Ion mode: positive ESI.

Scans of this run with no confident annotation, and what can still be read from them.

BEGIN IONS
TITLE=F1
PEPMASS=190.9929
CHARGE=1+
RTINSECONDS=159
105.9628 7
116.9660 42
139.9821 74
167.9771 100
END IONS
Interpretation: Likely inorganic or metal-containing ion. (p = 0.80)

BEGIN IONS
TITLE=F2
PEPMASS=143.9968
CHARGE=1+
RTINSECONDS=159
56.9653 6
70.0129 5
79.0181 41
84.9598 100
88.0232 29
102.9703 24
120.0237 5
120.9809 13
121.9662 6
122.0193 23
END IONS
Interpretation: Likely inorganic or metal-containing ion. A better scan would help confirm this. (p = 0.78)

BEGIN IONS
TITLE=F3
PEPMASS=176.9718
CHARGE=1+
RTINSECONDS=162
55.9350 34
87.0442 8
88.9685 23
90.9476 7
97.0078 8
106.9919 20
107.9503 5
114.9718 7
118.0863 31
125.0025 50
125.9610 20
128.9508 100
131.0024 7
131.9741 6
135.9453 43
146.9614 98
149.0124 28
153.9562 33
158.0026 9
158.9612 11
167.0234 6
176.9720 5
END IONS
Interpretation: Likely inorganic or metal-containing ion. (p = 0.80)

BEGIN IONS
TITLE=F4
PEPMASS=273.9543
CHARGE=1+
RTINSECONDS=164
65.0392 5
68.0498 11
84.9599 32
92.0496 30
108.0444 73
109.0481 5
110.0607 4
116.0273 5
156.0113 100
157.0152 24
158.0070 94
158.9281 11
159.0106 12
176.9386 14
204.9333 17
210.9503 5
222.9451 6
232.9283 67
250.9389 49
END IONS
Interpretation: Likely inorganic or metal-containing ion. A better scan would help confirm this. (p = 0.78)

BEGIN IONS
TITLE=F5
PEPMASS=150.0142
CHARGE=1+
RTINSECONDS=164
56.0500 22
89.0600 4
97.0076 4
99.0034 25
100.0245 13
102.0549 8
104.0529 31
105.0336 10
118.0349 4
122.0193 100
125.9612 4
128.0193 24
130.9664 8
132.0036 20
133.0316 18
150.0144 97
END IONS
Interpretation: Neutral losses: H2O to 132.0036, CO to 122.0193.

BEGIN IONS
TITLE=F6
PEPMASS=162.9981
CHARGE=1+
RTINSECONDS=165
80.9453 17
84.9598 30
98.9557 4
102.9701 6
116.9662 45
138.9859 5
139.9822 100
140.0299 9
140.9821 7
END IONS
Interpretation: Likely inorganic or metal-containing ion. A better scan would help confirm this. (p = 0.78)

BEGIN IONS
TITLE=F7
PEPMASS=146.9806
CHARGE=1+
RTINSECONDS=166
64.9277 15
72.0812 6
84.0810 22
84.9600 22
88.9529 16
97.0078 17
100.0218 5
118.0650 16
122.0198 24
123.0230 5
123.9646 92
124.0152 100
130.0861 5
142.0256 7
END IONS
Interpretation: No annotation.

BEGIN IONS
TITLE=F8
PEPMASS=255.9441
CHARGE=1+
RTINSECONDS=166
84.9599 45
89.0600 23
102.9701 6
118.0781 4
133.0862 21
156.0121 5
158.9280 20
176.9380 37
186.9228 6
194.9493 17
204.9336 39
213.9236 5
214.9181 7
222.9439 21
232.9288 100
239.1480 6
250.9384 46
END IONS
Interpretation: Likely inorganic or metal-containing ion. (p = 0.80)
